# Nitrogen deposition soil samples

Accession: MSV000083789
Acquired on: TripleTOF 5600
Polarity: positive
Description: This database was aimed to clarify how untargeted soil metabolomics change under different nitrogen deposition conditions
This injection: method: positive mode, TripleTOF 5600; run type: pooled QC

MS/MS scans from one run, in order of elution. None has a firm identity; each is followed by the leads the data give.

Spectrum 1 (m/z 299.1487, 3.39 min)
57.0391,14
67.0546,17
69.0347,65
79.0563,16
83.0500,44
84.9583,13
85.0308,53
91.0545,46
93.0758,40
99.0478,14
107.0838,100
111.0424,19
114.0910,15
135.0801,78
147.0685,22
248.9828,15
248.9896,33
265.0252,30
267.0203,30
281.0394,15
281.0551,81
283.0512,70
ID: The ion is C15H23O6+. This scan alone may not settle the call. Much of the strong signal is not assigned to this ion.

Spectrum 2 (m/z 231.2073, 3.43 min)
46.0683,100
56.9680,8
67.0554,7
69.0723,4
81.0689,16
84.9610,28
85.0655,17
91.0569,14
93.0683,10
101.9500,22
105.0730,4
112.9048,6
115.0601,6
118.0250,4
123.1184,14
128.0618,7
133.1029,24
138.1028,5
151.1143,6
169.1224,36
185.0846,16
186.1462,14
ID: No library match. No confident formula. Small ions: 85.0655 C5H9O+.

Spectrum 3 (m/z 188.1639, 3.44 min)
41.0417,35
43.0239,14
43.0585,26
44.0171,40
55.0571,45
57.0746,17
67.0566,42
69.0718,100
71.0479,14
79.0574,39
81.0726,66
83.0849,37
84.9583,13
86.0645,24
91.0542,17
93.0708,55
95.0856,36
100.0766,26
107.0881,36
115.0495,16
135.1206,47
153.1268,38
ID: Ion formula probably C10H22NO2+. This scan alone may not settle the call. Much of the strong signal is not assigned to this ion.

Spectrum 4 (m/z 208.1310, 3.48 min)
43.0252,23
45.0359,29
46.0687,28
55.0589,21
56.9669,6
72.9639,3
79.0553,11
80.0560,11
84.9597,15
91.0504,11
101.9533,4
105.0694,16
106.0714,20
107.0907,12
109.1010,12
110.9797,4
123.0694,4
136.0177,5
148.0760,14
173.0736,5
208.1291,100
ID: The ion is C10H19NNaO2+. This ion alone may not settle the call.

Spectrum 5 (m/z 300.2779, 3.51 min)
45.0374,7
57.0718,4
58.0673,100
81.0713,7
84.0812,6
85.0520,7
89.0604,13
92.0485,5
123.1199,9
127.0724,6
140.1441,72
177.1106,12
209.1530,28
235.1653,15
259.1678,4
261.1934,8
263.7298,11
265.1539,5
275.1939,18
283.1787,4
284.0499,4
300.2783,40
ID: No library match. No confident formula. Small ions: 89.0604 C4H9O2+, 84.0812 C5H10N+, 81.0713 C6H9+.

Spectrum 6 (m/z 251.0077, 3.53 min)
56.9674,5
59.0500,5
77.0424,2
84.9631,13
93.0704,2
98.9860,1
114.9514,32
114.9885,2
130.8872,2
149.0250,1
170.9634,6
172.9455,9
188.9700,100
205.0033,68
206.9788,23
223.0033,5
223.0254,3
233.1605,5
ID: Reads as inorganic or metal-containing ion. (p = 0.80)

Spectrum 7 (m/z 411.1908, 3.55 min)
72.0871,2
89.0412,1
89.1061,4
91.0525,4
117.0339,14 [C8H5O+]
119.0462,3
119.0543,3
145.0295,46 [C9H5O2+]
147.0436,58 [C9H7O2+ coumaroyl acylium]
149.0570,6 [C4H9N2O4+]
149.0699,1
163.0742,5
177.0547,100 [C10H9O3+ feruloyl acylium]
218.1212,10
235.1451,35 [C13H19N2O2+ from *NCCCCNC(=O)C=Cc1ccc(O)cc1]
248.1316,12 [C17H16N2+•]
259.1101,6 [C19H15O+]
265.1543,27 [C14H21N2O3+]
291.1364,3
411.1909,23 [precursor]
ID: Likely COc1cc(C=CC(=O)NCCCCNC(=O)C=Cc2ccc(O)cc2)ccc1O (C23H26N2O5, [M+H]+). (p = 0.73).
Chance of each structure for C23H26N2O5 [M+H]+: COc1cc(C=CC(=O)NCCCCNC(=O)C=Cc2ccc(O)cc2)ccc1O, p=73%; Coumaroyl feruloylputrescine, COc1cc(C=CC(=O)N(CCCCN)C(=O)C=Cc2ccc(O)cc2)ccc1O, p=4%; other, p=23%

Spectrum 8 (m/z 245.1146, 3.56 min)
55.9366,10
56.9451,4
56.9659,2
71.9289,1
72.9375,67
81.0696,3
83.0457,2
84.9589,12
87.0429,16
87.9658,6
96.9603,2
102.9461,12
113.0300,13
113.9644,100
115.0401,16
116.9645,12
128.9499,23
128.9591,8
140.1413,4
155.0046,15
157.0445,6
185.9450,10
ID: The ion is C10H22KO4+. This ion alone may not settle the call. Much of the strong signal is not assigned to this ion.

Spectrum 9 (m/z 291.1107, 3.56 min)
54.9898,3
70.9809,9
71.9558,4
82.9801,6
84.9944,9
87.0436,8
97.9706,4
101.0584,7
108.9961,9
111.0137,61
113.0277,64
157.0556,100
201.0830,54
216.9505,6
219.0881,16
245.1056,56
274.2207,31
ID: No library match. No confident formula. Neutral losses: CH2O2 to 245.1056. Small ions: 87.0436 C4H7O2+.

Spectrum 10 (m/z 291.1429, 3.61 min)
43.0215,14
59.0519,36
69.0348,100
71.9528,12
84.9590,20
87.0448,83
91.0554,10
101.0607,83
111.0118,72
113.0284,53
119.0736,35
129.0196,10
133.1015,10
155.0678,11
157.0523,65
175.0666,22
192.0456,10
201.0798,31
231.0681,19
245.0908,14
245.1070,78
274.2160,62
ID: Tentatively COC(=O)CC(C)OC(=O)CC(C)OC(=O)CC(C)O or a related isomer (C13H22O7, [M+H]+). Much of the strong signal is not assigned to this ion.

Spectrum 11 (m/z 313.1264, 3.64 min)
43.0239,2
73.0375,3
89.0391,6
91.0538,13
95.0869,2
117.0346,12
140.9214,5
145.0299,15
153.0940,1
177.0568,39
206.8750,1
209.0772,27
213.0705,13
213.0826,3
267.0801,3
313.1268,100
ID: The ion is C15H21O7+. This scan alone may not settle the call.

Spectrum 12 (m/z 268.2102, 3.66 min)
45.0373,74
46.0702,8
57.0735,11
69.0715,7
77.0387,9 [C6H5+]
79.0557,11
83.0888,9
84.9599,8
87.0429,6 [C4H7O2+]
89.0604,100 [C4H9O2+ from *CCOCCO]
91.0525,10
93.0697,12 [C7H9+]
101.0967,23 [C6H13O+ from *CCOCCCC]
133.0851,47 [C6H13O3+ from *CCOCCOCCO]
177.1210,14
188.9740,9
195.1234,38 [C8H19O5+ from *OCCOCCOCCOCCO]
205.1610,6
207.1545,30
207.1641,6
227.0643,25
251.1862,69 [C12H27O5+ loss of NH3]
ID: Likely Tetraethyleneglycol monobutyl ether, CCCCOCCOCCOCCOCCO (C12H26O5, [M+NH4]+). Class: Organooxygen compounds. (p = 0.75).
Chance of each structure for C12H26O5 [M+NH4]+: Tetraethyleneglycol monobutyl ether, CCCCOCCOCCOCCOCCO, p=75%; other, p=25%

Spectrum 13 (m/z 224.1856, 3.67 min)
41.0427,6
43.0248,1
45.0370,81
55.0562,7
57.0722,24
59.0515,1
73.0693,3
83.0895,5
84.9570,1
86.9658,4
89.0601,100 [C4H9O2+ from *CCOCCO]
101.0960,21 [C6H13O+ from *CCOCCCC]
107.0674,2
107.0769,2
133.0873,27
145.1214,15 [C8H17O2+ from *CCOCCOCCCC]
151.0963,22 [C6H15O4+ from *OCCOCCOCCO]
192.0015,9
207.1642,20
208.0296,3
ID: Likely Triethylene glycol monobutyl ether, CCCCOCCOCCOCCO (C10H22O4, [M+NH4]+). Class: Organooxygen compounds. (p = 0.83).
Chance of each structure for C10H22O4 [M+NH4]+: Triethylene glycol monobutyl ether, CCCCOCCOCCOCCO, p=83%; other, p=17%

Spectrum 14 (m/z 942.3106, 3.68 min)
199.0769,12 [C13H11O2+]
215.0717,7 [C13H11O3+]
229.0830,6
349.1046,6
359.0832,7
451.1084,8
453.1116,5 [C31H17O4+]
453.1263,9
455.1476,7 [C28H23O6+]
613.1363,6 [C33H25O12+]
679.1978,6 [C42H31O9+]
707.1756,11
709.1963,10 [C39H33O13+]
719.1885,14 [C44H31O10+]
801.2123,14
801.2352,10 [C49H37O11+]
803.2613,8 [C53H39O8+]
813.2230,39 [C49H35NO11+•]
813.2787,5
907.2728,100 [C56H43O12+ loss of H2O + NH3]
925.2693,24
925.3057,19 [C56H47NO12+•]
ID: The ion is C56H48NO13+. Class: 2-arylbenzofuran flavonoids. This scan alone may not settle the call. (p = 0.91)

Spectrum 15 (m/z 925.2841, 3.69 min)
107.0496,5 [C7H7O+]
199.0740,10 [C13H11O2+]
215.0713,6 [C13H11O3+]
229.0852,5 [C14H13O3+]
345.1127,5 [C22H17O4+]
359.0894,7 [C22H15O5+]
373.1093,7 [C23H17O5+]
451.1148,10
453.1339,13 [C28H21O6+]
463.1111,5
465.1295,7
707.2003,4
707.2250,7 [C44H35O9+]
719.1698,3
719.2083,5
783.2195,3
801.2266,32
803.2555,7 [C49H39O11+]
813.2142,26 [C53H33O9+]
813.2521,10
907.2709,100 [C56H43O12+ loss of H2O]
925.2823,13 [precursor]
ID: Tentatively Kobophenol A, Oc1ccc(C2Oc3cc(O)cc(C4c5c(cc(O)cc5C5C(c6ccc(O)cc6)OC(c6ccc(O)cc6)C5c5cc(O)cc(O)c5)OC4c4ccc(O)cc4)c3C2c2cc(O)cc(O)c2)cc1 or a related isomer (C56H44O13, [M+H]+). This scan alone may not settle the call. (p = 0.50).
Chance of each structure for C56H44O13 [M+H]+: Kobophenol A, Oc1ccc(C2Oc3cc(O)cc(C4c5c(cc(O)cc5C5C(c6ccc(O)cc6)OC(c6ccc(O)cc6)C5c5cc(O)cc(O)c5)OC4c4ccc(O)cc4)c3C2c2cc(O)cc(O)c2)cc1, p=30%; Nepalensinol E, Oc1ccc(C2Oc3cc(O)c(C4c5cc(C6C(c7ccc(O)cc7)OC(c7ccc(O)cc7)C6c6cc(O)cc(O)c6)c(O)cc5OC4c4ccc(O)cc4)cc3C2c2cc(O)cc(O)c2)cc1, p=6%; Oc1ccc(C2Oc3cc(O)cc(C4C(c5ccc(O)cc5)OC(c5ccc(O)cc5)C4c4cc(O)cc5c4C(c4cc(O)cc(O)c4)C(c4ccc(O)cc4)O5)c3C2c2cc(O)cc(O)c2)cc1, p=4%; Oc1ccc(C2Oc3cc(O)c(C4C(c5ccc(O)cc5)OC(c5ccc(O)cc5)C4c4cc5c(cc4O)OC(c4ccc(O)cc4)C5c4cc(O)cc(O)c4)cc3C2c2cc(O)cc(O)c2)cc1, p=4%; other, p=56%

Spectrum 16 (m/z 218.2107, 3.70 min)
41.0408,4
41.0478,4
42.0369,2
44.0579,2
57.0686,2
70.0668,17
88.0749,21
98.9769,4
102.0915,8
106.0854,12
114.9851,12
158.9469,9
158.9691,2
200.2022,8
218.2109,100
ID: The ion is C12H28NO2+. This scan alone may not settle the call.

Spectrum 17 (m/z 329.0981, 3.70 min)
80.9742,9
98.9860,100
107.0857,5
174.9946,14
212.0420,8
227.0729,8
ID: Ion formula probably C13H22KO7+. This ion alone may not settle the call. Much of the strong signal is not assigned to this ion.

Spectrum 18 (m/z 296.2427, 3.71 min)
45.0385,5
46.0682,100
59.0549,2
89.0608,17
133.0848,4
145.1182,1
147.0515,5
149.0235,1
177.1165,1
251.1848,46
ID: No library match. No confident formula. Neutral losses: C2H7N to 251.1848. Small ions: 89.0608 C4H9O2+. Often a marker: 89.0608 (polyethylene glycol unit); isomers are possible.

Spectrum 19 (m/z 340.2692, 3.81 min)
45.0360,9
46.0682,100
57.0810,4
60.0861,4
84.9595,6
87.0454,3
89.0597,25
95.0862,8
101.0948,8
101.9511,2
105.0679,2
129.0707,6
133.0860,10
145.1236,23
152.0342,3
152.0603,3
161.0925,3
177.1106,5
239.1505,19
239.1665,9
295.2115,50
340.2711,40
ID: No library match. No confident formula. Neutral losses: C2H7N to 295.2115. Small ions: 129.0707 C10H9+, 95.0862 C7H11+, 89.0597 C4H9O2+. Often a marker: 89.0597 (polyethylene glycol unit); isomers are possible.

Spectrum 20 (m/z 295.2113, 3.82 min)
41.0407,3
45.0364,63
55.0570,5
57.0727,10
73.0651,4 [C4H9O+]
77.0356,3
79.0571,4
80.0522,4
83.0867,6 [C6H11+]
84.9603,3
89.0600,100 [C4H9O2+]
91.0582,6
101.0962,18 [C6H13O+]
103.0544,5 [C8H7+]
107.0871,7
115.0556,3
133.0861,28 [C6H13O3+]
145.1243,13
149.0223,5
177.1181,9
254.1097,12
295.2156,9
ID: [M+H]+ of C14H30O6; best candidate, uncertain: 2-[2-[2-[2-(2-butoxyethoxy)ethoxy]ethoxy]ethoxy]ethanol, CCCCOCCOCCOCCOCCOCCO. (p = 0.64).
Chance of each structure for C14H30O6 [M+H]+: 2-[2-[2-[2-(2-butoxyethoxy)ethoxy]ethoxy]ethoxy]ethanol, CCCCOCCOCCOCCOCCOCCO, p=64%; other, p=36%

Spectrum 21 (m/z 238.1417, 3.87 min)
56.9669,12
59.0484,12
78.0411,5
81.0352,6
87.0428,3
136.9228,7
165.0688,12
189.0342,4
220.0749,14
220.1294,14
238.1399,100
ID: The ion is C11H21NNaO3+. This ion alone may not settle the call.

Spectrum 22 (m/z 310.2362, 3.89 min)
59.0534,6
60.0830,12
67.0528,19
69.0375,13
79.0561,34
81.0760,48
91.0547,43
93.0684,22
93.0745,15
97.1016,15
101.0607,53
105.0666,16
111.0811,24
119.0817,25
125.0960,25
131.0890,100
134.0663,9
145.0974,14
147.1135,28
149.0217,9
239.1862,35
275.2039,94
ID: Ion formula probably C18H32NO3+. This scan alone may not settle the call. Much of the strong signal is not assigned to this ion.
